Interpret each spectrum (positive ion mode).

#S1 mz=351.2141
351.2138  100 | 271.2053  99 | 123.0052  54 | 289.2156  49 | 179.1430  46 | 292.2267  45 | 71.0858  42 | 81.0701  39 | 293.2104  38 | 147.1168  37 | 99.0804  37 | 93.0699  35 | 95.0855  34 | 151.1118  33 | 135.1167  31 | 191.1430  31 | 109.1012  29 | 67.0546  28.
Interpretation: By mass alone: 147.1168 C11H15+, 135.1167 C10H15+, 109.1012 C8H13+, 95.0855 C7H11+, 93.0699 C7H9+, 81.0701 C6H9+, 71.0858 C5H11+, 67.0546 C5H7+. Retention 304 s.

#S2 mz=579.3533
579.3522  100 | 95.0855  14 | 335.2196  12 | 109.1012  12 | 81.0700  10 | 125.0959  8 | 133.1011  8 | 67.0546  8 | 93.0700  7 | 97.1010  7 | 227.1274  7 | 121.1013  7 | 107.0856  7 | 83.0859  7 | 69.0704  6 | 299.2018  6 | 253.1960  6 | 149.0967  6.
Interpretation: By mass alone: 149.0967 C10H13O+, 133.1011 C10H13+, 121.1013 C9H13+, 109.1012 C8H13+, 107.0856 C8H11+, 97.1010 C7H13+, 95.0855 C7H11+, 93.0700 C7H9+, 83.0859 C6H11+, 81.0700 C6H9+, 69.0704 C5H9+, 67.0546 C5H7+. Retention 309 s.

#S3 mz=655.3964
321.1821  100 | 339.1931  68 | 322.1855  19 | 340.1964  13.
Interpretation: Ion formula probably C40H56NaO6+. Confidence 0.75. Retention 302 s.
Fragment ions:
  339.1931 C20H28NaO3+
  321.1821 C20H26NaO2+

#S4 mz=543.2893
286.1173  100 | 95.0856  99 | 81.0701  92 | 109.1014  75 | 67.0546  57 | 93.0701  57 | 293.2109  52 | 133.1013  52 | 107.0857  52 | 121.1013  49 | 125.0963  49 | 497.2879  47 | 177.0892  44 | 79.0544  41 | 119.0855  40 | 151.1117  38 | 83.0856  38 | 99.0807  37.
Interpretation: By mass alone: 133.1013 C10H13+, 125.0963 C8H13O+, 121.1013 C9H13+, 119.0855 C9H11+, 109.1014 C8H13+, 107.0857 C8H11+, 99.0807 C6H11O+, 95.0856 C7H11+, 93.0701 C7H9+, 83.0856 C6H11+, 81.0701 C6H9+, 79.0544 C6H7+, 67.0546 C5H7+. Candidate ion formulas, none certain: C26H43N2O10+ 0.17. Retention 309 s.

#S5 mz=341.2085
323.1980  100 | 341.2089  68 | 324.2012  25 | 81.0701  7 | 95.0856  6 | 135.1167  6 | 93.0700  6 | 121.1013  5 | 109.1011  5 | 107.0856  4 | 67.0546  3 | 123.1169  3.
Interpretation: C20H30NaO3+; most likely C20H30O3 as [M+Na]+. No structure assigned. A better scan would help confirm this. Confidence 0.82. Retention 310 s.
Possible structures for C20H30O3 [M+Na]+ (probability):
  12-Hydroxyabietic acid, CC(C)C1=CC2=CCC3C(C)(C(=O)O)CCCC3(C)C2CC1O (5%)
  (Ent-7alpha)-7-Hydroxy-8(14),15-pimaradien-19-oic acid, C=CC1(C)C=C2C(O)CC3C(C)(C(=O)O)CCCC3(C)C2CC1 (5%)
  something else (90%)
Fragment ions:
  341.2089 precursor
  323.1980 C20H28NaO2+
  135.1167 C10H15+
  121.1013 C9H13+
  109.1011 C8H13+
  95.0856 C7H11+
  93.0700 C7H9+
  81.0701 C6H9+

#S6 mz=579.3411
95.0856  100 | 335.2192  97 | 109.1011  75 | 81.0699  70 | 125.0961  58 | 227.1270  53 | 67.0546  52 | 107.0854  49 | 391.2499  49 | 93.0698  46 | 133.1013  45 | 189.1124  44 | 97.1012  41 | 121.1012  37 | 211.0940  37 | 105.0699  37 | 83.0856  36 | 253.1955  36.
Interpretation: By mass alone: 133.1013 C10H13+, 121.1012 C9H13+, 109.1011 C8H13+, 107.0854 C8H11+, 105.0699 C8H9+, 97.1012 C7H13+, 95.0856 C7H11+, 93.0698 C7H9+, 83.0856 C6H11+, 81.0699 C6H9+, 67.0546 C5H7+. Candidate ion formulas, none certain: C34H47N2O6+ 0.11. Retention 308 s.

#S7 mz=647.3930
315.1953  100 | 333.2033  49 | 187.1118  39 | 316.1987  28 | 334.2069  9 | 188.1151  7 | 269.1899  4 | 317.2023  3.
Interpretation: Ion formula probably C40H55O7+. This ion alone may not settle the call. Confidence 0.88. Retention 306 s.
Fragment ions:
  315.1953 C20H27O3+
  269.1899 C19H25O+
  187.1118 C13H15O+

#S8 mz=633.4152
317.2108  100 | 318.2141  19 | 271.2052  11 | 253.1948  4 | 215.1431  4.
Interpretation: Ion formula probably C40H57O6+. Confidence 0.57. Retention 302 s.
Fragment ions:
  317.2108 C20H29O3+
  271.2052 C19H27O+
  253.1948 C19H25+

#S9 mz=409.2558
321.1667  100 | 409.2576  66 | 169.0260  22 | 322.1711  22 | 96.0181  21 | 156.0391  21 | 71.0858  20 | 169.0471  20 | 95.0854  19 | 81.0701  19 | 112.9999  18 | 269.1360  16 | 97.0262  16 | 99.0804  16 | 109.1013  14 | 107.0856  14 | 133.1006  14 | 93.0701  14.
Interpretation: Ion formula probably C21H38NaO6+. This ion alone may not settle the call. Confidence 0.88. Retention 304 s.
Fragment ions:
  409.2576 precursor
  321.1667 C16H26NaO5+
  269.1360 C12H22NaO5+
  169.0471 C6H10NaO4+
  133.1006 C10H13+
  109.1013 C8H13+
  107.0856 C8H11+
  99.0804 C6H11O+
  97.0262 C3H6NaO2+
  95.0854 C7H11+
  93.0701 C7H9+
  81.0701 C6H9+
  71.0858 C5H11+

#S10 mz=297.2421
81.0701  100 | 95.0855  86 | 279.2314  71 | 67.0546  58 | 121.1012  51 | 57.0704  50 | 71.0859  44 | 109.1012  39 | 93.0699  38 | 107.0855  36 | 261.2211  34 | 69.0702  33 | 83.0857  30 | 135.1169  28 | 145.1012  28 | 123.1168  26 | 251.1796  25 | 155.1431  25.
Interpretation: Tentatively the lipid FA 18:1;O2 (C18H34O4, [M+H-H2O]+). Confidence 0.54. Retention 306 s.
Fragment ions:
  279.2314 C18H31O2+
  261.2211 C18H29O+
  155.1431 C10H19O+
  145.1012 C11H13+
  135.1169 C10H15+
  123.1168 C9H15+
  121.1012 C9H13+
  109.1012 C8H13+
  107.0855 C8H11+
  95.0855 C7H11+
  93.0699 C7H9+
  83.0857 C6H11+
  81.0701 C6H9+
  71.0859 C5H11+
  69.0702 C5H9+
  67.0546 C5H7+
  57.0704 C4H9+

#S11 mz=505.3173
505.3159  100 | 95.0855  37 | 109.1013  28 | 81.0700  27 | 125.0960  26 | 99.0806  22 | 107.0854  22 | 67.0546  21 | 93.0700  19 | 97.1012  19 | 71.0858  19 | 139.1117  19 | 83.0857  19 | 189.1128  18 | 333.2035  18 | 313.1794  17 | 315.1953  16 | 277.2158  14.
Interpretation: By mass alone: 109.1013 C8H13+, 107.0854 C8H11+, 99.0806 C6H11O+, 97.1012 C7H13+, 95.0855 C7H11+, 93.0700 C7H9+, 83.0857 C6H11+, 81.0700 C6H9+, 71.0858 C5H11+, 67.0546 C5H7+. Candidate ion formulas, none certain: C29H45O7+ 0.28. Retention 308 s.

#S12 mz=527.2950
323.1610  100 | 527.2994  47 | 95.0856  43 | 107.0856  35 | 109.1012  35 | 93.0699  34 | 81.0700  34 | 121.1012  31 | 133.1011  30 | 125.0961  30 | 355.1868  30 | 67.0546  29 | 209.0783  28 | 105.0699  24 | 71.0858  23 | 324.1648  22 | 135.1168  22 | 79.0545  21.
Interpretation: By mass alone: 135.1168 C10H15+, 133.1011 C10H13+, 121.1012 C9H13+, 109.1012 C8H13+, 107.0856 C8H11+, 105.0699 C8H9+, 95.0856 C7H11+, 93.0699 C7H9+, 81.0700 C6H9+, 79.0545 C6H7+, 71.0858 C5H11+, 67.0546 C5H7+. Candidate ion formulas, none certain: C26H43N2O9+ 0.36. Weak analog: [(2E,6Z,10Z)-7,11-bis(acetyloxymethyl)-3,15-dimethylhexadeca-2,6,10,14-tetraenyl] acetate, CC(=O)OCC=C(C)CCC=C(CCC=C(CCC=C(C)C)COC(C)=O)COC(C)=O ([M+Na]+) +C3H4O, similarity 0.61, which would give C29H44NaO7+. Retention 304 s.

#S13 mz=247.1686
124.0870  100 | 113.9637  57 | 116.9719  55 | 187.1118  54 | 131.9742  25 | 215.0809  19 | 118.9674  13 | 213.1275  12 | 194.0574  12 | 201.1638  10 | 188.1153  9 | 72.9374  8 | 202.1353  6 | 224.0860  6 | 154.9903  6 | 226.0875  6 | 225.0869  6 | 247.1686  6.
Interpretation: Ion formula probably C16H23O2+. A better scan would help confirm this. Retention 304 s.

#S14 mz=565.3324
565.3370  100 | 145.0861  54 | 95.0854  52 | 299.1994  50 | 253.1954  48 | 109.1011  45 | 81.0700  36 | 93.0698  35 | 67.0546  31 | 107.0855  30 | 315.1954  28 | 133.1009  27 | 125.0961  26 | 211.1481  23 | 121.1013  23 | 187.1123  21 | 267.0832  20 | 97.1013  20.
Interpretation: By mass alone: 145.0861 C7H13O3+, 133.1009 C10H13+, 121.1013 C9H13+, 109.1011 C8H13+, 107.0855 C8H11+, 97.1013 C7H13+, 95.0854 C7H11+, 93.0698 C7H9+, 81.0700 C6H9+, 67.0546 C5H7+. Candidate ion formulas, none certain: C26H49N2O11+ 0.33; C38H45O4+ 0.09. Retention 305 s.

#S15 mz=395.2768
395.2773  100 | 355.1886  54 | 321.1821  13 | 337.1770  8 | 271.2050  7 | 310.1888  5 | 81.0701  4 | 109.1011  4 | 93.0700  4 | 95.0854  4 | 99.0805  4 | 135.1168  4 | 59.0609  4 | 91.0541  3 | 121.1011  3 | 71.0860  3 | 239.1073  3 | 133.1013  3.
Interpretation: Ion formula probably C21H40NaO5+. A better scan would help confirm this. Retention 310 s.

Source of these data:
Species: Mus musculus
MS platform: Q Exactive
Preparation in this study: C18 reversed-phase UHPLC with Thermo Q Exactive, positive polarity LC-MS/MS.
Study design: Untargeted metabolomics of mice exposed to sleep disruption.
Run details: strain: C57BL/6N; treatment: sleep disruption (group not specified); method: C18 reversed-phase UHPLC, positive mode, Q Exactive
Title: ONR MouseStudy
